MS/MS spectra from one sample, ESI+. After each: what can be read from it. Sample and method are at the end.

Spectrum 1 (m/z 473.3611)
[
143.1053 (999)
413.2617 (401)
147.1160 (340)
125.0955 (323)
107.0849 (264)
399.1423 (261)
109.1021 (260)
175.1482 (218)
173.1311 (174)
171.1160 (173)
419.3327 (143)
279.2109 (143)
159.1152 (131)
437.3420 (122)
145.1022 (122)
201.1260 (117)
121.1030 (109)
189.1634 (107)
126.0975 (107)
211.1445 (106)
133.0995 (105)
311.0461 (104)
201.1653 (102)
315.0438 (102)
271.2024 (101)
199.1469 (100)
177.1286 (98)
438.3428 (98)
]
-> Ion formula C30H49O4+; adduct and structure open. Confidence 1.00. Observed at 7.8 min.
Candidates, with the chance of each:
0.30 Cycloastragenol, CC(C)(O)C1CCC(C)(C2C(O)CC3(C)C4CC(O)C5C(C)(C)C(O)CCC56CC46CCC23C)O1 as [M+H-H2O]+
0.09 Argentatine A, CC(C)(O)C1CCC(C)(C2C(O)CC3(C)C4CCC5C(C)(C)C(=O)CCC56CC46CCC23C)O1 as [M+H]+
0.07 CC(C)(O)C1CCC(C)(C2C(O)CC3(C)C4CC=C5C(=CCC(O)C5(C)C)C4(C)CCC23C)O1 as [M+H]+
0.05 CC12CCC(O)C(C)(C)C1=CCC1C2=CCC2(C)C(C3(C)CCC(C(C)(C)O)O3)C(O)CC12C as [M+H]+
0.49 something else

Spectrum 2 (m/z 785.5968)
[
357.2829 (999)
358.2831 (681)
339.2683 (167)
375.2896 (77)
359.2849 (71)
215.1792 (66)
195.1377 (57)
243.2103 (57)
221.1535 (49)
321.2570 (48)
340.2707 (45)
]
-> Ion formula C48H81O8+; adduct and structure open. Much of the strong signal is not assigned to this ion. Observed at 8.3 min.

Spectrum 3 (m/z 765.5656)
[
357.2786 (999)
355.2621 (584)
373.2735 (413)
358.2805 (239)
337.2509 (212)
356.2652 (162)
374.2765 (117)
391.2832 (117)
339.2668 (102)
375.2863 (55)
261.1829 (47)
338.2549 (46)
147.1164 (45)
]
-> Tentative composition C48H77O7+. Confidence 0.76. Observed at 7.7 min.

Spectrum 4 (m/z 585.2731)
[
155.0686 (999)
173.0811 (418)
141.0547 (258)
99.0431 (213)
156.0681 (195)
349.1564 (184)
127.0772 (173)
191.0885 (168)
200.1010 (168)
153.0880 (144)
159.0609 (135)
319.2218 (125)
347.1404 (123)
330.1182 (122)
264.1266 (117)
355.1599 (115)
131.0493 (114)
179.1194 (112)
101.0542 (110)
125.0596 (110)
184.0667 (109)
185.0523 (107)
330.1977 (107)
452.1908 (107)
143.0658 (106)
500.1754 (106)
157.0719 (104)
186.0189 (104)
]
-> Fragments with one fitting formula: 141.0547 C7H9O3+, 125.0596 C7H9O2+. Observed at 8.8 min.

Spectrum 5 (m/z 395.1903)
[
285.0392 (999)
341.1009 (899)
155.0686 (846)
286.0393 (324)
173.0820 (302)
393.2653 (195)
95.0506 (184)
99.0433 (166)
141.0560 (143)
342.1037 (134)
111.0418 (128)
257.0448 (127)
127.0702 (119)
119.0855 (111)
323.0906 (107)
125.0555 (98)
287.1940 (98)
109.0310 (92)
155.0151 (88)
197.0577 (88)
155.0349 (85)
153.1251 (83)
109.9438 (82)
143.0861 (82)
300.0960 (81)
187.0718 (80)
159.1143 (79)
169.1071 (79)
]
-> Tentative composition C17H31O10+. Much of the strong signal is not assigned to this ion. Observed at 8.2 min.

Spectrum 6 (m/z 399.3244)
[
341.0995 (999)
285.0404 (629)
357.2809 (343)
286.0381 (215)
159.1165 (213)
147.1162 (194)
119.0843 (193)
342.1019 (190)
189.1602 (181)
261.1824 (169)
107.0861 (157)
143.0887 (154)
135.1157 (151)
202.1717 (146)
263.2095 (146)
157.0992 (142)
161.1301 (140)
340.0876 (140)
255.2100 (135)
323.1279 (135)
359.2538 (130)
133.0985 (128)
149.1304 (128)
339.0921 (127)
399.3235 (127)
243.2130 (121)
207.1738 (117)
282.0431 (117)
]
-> Tentative composition C27H43O2+. Much of the strong signal is not assigned to this ion. Observed at 7.6 min.

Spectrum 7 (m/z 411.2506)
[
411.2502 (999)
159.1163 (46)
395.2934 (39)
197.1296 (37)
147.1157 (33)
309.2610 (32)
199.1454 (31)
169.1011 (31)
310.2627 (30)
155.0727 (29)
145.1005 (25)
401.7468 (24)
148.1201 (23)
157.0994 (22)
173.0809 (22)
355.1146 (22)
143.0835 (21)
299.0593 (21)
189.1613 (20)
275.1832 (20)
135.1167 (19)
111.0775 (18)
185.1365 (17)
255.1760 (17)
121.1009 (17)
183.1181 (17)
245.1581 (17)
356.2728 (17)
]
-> Tentative composition C24H36NaO4+. This scan alone may not settle the call. Confidence 0.75. Observed at 8.0 min.

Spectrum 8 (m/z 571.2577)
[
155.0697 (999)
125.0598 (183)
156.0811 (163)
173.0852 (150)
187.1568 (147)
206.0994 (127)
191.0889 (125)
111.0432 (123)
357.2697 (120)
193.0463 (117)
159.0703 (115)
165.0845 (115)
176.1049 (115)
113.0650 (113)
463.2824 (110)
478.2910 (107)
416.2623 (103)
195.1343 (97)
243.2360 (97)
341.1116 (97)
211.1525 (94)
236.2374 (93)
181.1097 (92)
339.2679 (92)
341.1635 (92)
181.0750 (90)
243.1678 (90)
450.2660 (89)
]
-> Fragments with one fitting formula: 156.0811 C11H10N+, 125.0598 C7H9O2+. Observed at 8.3 min.

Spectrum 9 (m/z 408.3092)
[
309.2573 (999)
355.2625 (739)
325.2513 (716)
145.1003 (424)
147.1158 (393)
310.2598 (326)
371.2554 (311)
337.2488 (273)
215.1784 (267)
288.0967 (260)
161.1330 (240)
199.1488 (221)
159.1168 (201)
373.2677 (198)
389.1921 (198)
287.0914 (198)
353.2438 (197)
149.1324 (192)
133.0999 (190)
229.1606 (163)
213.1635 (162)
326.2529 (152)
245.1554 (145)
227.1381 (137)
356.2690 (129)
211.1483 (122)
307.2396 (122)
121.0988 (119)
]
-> Likely 12-Ketolithocholic acid, CC(CCC(=O)O)C1CCC2C3CCC4CC(O)CCC4(C)C3CC(=O)C12C or a close isomer (C24H38O4, [M+NH4]+). Confidence 0.85. Observed at 7.9 min.
Candidates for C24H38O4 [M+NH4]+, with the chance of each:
0.39 12-Ketolithocholic acid, CC(CCC(=O)O)C1CCC2C3CCC4CC(O)CCC4(C)C3CC(=O)C12C
0.08 7alpha-hydroxy-3-oxo-5beta-cholan-24-oate, CC(CCC(=O)O)C1CCC2C3C(O)CC4CC(=O)CCC4(C)C3CCC12C
0.05 7beta-Hydroxy-12-oxo-5beta-cholan-24-oic Acid, CC(CCC(=O)O)C1CCC2C3C(O)CC4CCCCC4(C)C3CC(=O)C12C
0.03 CC(CCC(=O)O)C1CCC2C3CC(=O)C4CC(O)CCC4(C)C3CCC12C
0.45 something else

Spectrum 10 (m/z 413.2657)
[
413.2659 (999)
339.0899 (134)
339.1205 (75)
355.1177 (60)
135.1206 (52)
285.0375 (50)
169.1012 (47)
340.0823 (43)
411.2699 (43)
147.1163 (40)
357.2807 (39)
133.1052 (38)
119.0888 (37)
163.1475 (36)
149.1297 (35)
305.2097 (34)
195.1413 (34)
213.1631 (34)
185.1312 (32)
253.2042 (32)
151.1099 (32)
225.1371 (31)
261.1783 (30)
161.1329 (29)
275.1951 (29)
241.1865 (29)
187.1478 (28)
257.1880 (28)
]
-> Ion formula C24H38NaO4+; adduct and structure open. This scan alone may not settle the call. Observed at 7.5 min.

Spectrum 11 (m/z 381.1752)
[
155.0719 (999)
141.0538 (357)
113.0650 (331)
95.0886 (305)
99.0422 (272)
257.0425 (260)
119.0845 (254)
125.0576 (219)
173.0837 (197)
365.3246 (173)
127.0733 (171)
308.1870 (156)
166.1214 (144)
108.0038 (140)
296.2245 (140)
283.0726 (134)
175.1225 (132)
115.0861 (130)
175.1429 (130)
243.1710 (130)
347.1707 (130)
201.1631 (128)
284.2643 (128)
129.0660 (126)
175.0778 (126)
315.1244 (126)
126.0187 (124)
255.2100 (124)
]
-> Fragments with one fitting formula: 126.0187 C5H4NO3+, 119.0845 C9H11+, 115.0861 C5H11N2O+. Observed at 8.6 min.

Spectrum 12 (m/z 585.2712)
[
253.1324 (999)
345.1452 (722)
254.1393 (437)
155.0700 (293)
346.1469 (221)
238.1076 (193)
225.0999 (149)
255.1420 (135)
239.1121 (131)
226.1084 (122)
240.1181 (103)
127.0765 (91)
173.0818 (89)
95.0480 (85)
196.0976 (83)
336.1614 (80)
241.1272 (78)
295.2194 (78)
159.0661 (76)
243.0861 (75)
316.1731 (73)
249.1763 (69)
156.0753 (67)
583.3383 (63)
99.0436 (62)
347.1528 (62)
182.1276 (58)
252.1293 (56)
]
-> Tentative composition C33H37N4O6+. Likely class: Tetrapyrroles and derivatives. Confidence 0.55. Observed at 8.2 min.
Candidates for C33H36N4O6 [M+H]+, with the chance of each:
0.21 C=CC1=C(C)C(=O)NC1=Cc1[nH]c(Cc2[nH]c(C=C3NC(=O)C(C)=C3CCC(=O)O)c(CCC(=O)O)c2C)c(C=C)c1C
0.07 C=CC1=C(C)C(=Cc2[nH]c(Cc3[nH]c(C=C4NC(=O)C(C)=C4CCC(=O)O)c(CCC(=O)O)c3C)c(C)c2C=C)NC1=O
0.05 C=C=c1c(C)c(O)[nH]c1=Cc1[nH]c(Cc2[nH]c(C=c3[nH]c(O)c(C)c3=CCC(=O)O)c(CCC(=O)O)c2C)c(C)c1C=C
0.04 C=CC1=C(C)C(=O)NC1=Cc1[nH]c(Cc2[nH]c(C=C3NC(=O)C(C)=C3CCC(=O)O)c(CCC(=O)O)c2C)c(C)c1C=C
0.63 something else

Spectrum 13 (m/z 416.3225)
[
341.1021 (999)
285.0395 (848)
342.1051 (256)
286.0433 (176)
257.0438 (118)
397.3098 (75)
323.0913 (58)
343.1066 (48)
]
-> Tentative composition C27H43O3+. What was isolated is the M+1 isotope of that ion. Observed at 8.5 min.

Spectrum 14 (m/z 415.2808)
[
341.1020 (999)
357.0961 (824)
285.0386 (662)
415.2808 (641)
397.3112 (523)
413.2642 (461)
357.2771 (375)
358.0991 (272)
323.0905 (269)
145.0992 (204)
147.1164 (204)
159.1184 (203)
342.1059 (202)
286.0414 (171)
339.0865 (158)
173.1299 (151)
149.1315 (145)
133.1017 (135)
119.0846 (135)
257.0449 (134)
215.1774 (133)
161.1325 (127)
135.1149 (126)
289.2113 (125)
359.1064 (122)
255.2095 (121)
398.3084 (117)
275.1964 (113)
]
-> Ion formula C24H40NaO4+; adduct and structure open. Much of the strong signal is not assigned to this ion. Observed at 8.4 min.

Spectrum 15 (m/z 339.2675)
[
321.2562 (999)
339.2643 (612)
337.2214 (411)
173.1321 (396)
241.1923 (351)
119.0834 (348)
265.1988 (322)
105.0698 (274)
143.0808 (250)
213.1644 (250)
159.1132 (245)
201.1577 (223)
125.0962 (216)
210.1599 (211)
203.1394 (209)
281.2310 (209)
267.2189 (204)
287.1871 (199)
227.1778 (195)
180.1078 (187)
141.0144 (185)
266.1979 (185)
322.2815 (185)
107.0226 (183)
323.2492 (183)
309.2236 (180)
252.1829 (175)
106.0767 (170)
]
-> Neutral losses: H2O to 321.2562. Tentative composition C24H35O+. Much of the strong signal is not assigned to this ion. Observed at 7.7 min.

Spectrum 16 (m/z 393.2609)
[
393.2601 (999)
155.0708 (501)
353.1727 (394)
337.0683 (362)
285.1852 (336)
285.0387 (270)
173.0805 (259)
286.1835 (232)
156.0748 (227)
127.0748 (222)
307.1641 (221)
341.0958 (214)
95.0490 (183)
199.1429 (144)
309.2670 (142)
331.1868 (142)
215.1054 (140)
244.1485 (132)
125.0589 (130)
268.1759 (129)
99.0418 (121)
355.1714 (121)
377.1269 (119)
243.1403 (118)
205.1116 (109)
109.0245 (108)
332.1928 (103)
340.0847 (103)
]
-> Unknown. Observed at 8.6 min.

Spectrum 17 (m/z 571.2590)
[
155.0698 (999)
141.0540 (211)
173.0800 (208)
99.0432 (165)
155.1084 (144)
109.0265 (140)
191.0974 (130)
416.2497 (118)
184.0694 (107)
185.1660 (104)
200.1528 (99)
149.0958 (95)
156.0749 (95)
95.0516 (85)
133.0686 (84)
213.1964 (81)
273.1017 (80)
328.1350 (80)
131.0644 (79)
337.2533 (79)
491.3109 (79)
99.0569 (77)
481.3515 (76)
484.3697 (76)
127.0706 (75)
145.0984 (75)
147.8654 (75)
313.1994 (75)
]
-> Fragments with one fitting formula: 149.0958 C10H13O+. Observed at 8.8 min.

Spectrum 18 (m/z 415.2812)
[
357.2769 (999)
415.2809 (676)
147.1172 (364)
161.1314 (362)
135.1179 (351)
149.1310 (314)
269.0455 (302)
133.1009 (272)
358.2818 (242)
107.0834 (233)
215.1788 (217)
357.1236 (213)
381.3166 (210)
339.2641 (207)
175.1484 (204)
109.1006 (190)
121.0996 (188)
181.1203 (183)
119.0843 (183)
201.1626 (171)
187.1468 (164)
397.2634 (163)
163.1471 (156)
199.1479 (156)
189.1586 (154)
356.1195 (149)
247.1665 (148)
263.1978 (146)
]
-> Likely ChenoDeoxyCholic acid, CC(CCC(=O)O)C1CCC2C3C(O)CC4CC(O)CCC4(C)C3CCC12C or a close isomer (C24H40O4, [M+Na]+). Confidence 0.88. Observed at 7.7 min.
Candidates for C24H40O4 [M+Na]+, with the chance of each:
0.30 Deoxycholic acid, CC(CCC(=O)O)C1CCC2C3CCC4CC(O)CCC4(C)C3CC(O)C12C
0.06 ChenoDeoxyCholic acid, CC(CCC(=O)O)C1CCC2C3C(O)CC4CC(O)CCC4(C)C3CCC12C
0.05 CC(CCC(=O)O)C1CCC2C3CCC4CC(O)CCC4(C)C3C(O)CC12C
0.03 Hyodeoxycholic acid, CC(CCC(=O)O)C1CCC2C3CC(O)C4CC(O)CCC4(C)C3CCC12C
0.56 something else

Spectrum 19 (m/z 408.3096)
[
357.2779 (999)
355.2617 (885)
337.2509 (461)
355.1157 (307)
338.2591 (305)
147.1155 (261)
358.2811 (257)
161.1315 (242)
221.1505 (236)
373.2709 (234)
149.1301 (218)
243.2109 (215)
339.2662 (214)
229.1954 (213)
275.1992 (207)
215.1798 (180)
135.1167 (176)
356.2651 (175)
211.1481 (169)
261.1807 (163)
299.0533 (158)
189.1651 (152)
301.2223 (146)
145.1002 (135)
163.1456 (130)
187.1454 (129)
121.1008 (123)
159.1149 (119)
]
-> Neutral losses: H2O + NH3 to 373.2709. Ion formula C24H42NO4+; adduct and structure open. Confidence 0.98. Observed at 8.4 min.
Candidates, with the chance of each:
0.08 CC(CCC(=O)O)C1CCC2C3C(O)CC4CC(ON)CCC4(C)C3CCC12C as [M+H]+
0.05 7alpha-hydroxy-3-oxo-5beta-cholan-24-oate, CC(CCC(=O)O)C1CCC2C3C(O)CC4CC(=O)CCC4(C)C3CCC12C as [M+NH4]+
0.05 CC(CCC(=O)O)C1CCC2C3C(ON)CC4CC(O)CCC4(C)C3CCC12C as [M+H]+
0.82 something else

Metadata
Listed for the study as a whole: Homo sapiens, Rattus norvegicus
Instrument: maXis
Preparation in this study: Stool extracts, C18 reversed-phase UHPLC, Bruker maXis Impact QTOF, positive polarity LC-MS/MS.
Material: stool
Method: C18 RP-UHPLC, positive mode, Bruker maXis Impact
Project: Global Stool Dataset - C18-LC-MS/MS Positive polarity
